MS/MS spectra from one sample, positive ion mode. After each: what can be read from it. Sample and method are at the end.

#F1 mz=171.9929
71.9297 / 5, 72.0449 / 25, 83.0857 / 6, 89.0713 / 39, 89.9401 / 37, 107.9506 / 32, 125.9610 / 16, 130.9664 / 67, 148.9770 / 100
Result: Likely inorganic or metal-containing ion. Estimated probability 0.80. RT = 3.2 min

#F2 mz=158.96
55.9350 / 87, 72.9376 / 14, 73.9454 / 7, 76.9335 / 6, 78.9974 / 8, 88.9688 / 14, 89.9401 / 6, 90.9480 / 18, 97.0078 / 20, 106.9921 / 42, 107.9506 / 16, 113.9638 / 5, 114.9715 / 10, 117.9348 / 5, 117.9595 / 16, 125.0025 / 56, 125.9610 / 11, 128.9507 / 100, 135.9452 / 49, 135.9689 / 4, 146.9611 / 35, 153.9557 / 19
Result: Likely inorganic or metal-containing ion. Estimated probability 0.80. RT = 3.2 min

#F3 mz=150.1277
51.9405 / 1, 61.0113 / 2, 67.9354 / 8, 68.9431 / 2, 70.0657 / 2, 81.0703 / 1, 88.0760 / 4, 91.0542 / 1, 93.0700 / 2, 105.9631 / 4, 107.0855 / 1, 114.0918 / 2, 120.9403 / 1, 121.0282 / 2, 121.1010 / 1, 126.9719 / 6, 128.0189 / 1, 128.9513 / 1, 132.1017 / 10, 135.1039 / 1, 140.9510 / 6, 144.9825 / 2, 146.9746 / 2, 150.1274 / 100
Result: Small ions: 107.0855 C8H11+, 93.0700 C7H9+, 91.0542 C7H7+, 81.0703 C6H9+, 70.0657 C4H8N+. Possible markers: 70.0657 (proline immonium). RT = 3.2 min

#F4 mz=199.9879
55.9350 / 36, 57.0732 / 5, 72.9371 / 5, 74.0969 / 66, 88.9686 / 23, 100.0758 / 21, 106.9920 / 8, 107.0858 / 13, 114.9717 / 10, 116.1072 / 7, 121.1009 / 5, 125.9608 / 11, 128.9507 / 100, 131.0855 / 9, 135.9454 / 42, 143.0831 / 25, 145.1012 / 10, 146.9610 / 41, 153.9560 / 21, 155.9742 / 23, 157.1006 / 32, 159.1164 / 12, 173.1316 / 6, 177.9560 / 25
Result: Probably not a sample metabolite as such: iron adduct ion, FeC5H8N2O3+. Estimated probability 0.96. RT = 3.2 min

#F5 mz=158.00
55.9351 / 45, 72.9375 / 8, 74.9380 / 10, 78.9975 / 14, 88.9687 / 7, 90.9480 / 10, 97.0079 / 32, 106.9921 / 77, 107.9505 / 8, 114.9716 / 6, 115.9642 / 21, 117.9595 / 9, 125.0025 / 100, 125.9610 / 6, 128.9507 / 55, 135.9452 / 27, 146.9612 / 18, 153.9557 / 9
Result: Likely inorganic or metal-containing ion. Estimated probability 0.80. RT = 3.2 min

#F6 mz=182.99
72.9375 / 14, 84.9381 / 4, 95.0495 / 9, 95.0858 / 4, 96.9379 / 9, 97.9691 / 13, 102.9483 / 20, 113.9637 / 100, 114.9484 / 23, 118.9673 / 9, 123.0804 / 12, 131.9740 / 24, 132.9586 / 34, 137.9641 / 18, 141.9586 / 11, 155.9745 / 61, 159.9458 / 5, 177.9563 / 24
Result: Likely inorganic or metal-containing ion. Estimated probability 0.80. RT = 3.2 min

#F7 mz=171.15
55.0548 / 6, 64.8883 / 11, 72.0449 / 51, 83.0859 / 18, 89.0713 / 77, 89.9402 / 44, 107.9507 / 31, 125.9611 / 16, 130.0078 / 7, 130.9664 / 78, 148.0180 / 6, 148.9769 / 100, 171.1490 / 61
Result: Small ions: 89.0713 C3H9N2O+, 83.0859 C6H11+, 72.0449 C3H6NO+, 55.0548 C4H7+. RT = 3.2 min

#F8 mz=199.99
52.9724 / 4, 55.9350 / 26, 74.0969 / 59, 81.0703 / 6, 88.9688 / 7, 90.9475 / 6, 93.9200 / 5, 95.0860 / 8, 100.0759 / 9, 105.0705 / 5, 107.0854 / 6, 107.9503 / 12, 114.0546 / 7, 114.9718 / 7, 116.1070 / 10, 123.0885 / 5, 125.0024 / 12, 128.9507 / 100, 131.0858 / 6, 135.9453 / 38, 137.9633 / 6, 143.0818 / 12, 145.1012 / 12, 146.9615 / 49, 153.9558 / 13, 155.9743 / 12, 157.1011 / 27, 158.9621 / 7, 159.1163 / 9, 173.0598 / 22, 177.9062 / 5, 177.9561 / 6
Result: Probably not a sample metabolite as such: iron adduct ion, FeC4H13O3Cl+. Estimated probability 0.94. RT = 3.2 min

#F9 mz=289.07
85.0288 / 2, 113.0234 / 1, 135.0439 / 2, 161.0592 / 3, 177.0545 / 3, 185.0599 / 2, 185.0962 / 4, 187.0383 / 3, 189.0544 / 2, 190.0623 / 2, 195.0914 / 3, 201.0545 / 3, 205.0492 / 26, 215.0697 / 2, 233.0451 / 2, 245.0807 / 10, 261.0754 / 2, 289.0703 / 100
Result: Small ions: 113.0234 C5H5O3+, 85.0288 C4H5O2+. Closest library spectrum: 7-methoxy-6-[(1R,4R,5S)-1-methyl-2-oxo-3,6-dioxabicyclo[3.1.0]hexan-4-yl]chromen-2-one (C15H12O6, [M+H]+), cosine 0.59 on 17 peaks; too weak to name it. RT = 3.2 min

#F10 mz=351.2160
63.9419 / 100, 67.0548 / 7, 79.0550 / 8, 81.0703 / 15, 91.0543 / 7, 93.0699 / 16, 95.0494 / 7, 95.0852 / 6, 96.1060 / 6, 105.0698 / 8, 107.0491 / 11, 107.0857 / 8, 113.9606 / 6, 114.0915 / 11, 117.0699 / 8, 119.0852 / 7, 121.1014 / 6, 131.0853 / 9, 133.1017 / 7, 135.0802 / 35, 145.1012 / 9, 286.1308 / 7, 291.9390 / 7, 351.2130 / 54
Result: Small ions: 145.1012 C11H13+, 131.0853 C10H11+, 119.0852 C9H11+, 117.0699 C9H9+, 107.0857 C8H11+, 105.0698 C8H9+, 95.0852 C7H11+, 95.0494 C6H7O+, 93.0699 C7H9+, 91.0543 C7H7+, 81.0703 C6H9+, 79.0550 C6H7+, 67.0548 C5H7+. RT = 3.2 min

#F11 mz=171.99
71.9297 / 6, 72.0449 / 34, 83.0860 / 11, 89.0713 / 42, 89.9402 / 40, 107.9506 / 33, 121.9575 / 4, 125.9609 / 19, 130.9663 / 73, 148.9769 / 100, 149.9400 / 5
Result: Likely inorganic or metal-containing ion. Estimated probability 0.80. RT = 3.2 min

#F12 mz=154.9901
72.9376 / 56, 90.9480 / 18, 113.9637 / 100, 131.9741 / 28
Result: Likely inorganic or metal-containing ion. Estimated probability 0.80. RT = 3.1 min

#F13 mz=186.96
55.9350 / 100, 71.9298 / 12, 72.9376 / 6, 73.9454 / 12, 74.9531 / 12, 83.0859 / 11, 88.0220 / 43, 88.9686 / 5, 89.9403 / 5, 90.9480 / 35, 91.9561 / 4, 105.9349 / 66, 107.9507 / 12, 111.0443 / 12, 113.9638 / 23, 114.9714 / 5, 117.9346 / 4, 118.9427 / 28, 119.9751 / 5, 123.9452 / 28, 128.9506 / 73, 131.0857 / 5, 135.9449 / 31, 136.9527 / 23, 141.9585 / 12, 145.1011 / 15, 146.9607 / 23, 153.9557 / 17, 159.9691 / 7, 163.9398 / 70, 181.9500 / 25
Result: Likely inorganic or metal-containing ion. Estimated probability 0.80. RT = 3.2 min

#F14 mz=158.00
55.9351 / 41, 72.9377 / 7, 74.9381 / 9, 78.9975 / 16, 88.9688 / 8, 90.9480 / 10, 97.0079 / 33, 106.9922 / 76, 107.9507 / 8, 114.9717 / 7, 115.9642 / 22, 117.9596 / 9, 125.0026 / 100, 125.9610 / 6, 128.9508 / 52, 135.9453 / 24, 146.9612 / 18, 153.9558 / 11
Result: Likely inorganic or metal-containing ion. Estimated probability 0.80. RT = 3.2 min

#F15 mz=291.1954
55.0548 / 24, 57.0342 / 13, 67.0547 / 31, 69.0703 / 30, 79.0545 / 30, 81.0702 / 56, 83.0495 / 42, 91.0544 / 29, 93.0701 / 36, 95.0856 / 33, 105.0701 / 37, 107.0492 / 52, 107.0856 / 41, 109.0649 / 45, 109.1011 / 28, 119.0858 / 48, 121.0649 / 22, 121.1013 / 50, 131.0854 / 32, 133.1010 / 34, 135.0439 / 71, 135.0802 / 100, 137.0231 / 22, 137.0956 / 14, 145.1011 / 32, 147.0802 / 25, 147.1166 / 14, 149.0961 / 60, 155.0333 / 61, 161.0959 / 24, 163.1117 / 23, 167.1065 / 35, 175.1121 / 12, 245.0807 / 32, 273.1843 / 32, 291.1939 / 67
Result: Small ions: 147.1166 C11H15+, 145.1011 C11H13+, 131.0854 C10H11+, 119.0858 C9H11+, 109.1011 C8H13+, 107.0856 C8H11+, 105.0701 C8H9+, 95.0856 C7H11+, 93.0701 C7H9+, 91.0544 C7H7+, 83.0495 C5H7O+, 81.0702 C6H9+, 79.0545 C6H7+, 69.0703 C5H9+, 67.0547 C5H7+, 57.0342 C3H5O+, 55.0548 C4H7+. Possible markers: 91.0544 (benzyl or tropylium). RT = 3.2 min

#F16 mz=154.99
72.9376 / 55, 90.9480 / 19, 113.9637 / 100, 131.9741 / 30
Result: Likely inorganic or metal-containing ion. Estimated probability 0.80. RT = 3.2 min

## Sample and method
Source: Euphorbiaceae
Acquired on: Q-Exactive Plus
Preparation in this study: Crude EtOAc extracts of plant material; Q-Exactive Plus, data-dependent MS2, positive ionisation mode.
Method: Q-Exactive Plus, ddMS2, positive mode
Setting: New Caledonia
Material: plant crude extract
Extract: ethyl acetate
Data set: New Caledonian Euphorbiaceae part1
